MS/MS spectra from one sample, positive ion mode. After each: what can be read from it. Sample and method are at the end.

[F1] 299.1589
55.0546=0.08 [C4H7+]  57.0192=0.02  61.9133=0.03  70.0316=0.03  70.0654=0.06 [C4H8N+]  84.0808=0.15 [C5H10N+]  101.0598=0.19 [C5H9O2+]  136.0615=0.05  152.0704=0.05 [C8H10NO2+]  164.0703=0.04 [C9H10NO2+]  181.0968=0.06 [C9H13N2O2+]  199.1076=0.14 [C9H15N2O3+]  253.1549=0.14 [C13H21N2O3+ (loss of CH2O2)]  255.1701=0.07 [C13H23N2O3+ (loss of CO2)]  299.1592=1.00 [precursor]
Assignment: Tentative composition C14H23N2O5+. Class: Carboxylic acids and derivatives. Estimated probability 0.84. Retention 28 s.

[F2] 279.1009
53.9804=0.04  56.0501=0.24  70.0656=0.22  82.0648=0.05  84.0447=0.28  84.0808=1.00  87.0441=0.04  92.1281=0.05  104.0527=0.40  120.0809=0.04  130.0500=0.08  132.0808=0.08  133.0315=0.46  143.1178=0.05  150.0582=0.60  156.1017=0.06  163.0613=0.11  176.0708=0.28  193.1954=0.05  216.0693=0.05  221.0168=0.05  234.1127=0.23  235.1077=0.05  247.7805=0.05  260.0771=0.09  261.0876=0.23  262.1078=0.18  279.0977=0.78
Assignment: Neutral losses: C5H7NO3 to 150.0582. Tentative formulas, best first: C10H19N2O5S+ (score 0.60, explains 67%). If right, neutral C10H18N2O5S, [M+H]+. Assuming C10H19N2O5S+: fragment formulas: 216.0693 C9H14NO3S+, 176.0708 C10H10NO2+, 156.1017 C8H14NO2+, 150.0582 C5H12NO2S+, 143.1178 C7H15N2O+, 133.0315 C5H9O2S+, 132.0808 C9H10N+, 130.0500 C5H8NO3+, 120.0809 C8H10N+, 104.0527 C4H10NS+, 87.0441 C4H7O2+, 84.0808 C5H10N+, 84.0447 C4H6NO+, 82.0648 C5H8N+, 70.0656 C4H8N+, 56.0501 C3H6N+. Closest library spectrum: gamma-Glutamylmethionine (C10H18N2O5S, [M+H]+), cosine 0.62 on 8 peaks; too weak to name it. Retention 30 s.

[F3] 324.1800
55.9235=0.04  59.8901=0.04  84.0807=0.21 [C5H10N+]  122.0716=0.06  252.9490=0.05  280.1533=0.69 [C15H22NO4+ (loss of C2H4O)]  280.8470=0.05  324.1805=1.00 [precursor]
Assignment: Tentative composition C17H26NO5+. Estimated probability 0.69. Retention 32 s.

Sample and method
Sample origin: Rattus
Mass spectrometer: Q Exactive
Preparation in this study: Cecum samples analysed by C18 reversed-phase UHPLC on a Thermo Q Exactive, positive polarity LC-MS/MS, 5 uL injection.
Material: cecum
Method: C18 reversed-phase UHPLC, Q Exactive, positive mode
Title: SEED - Rat Cecum
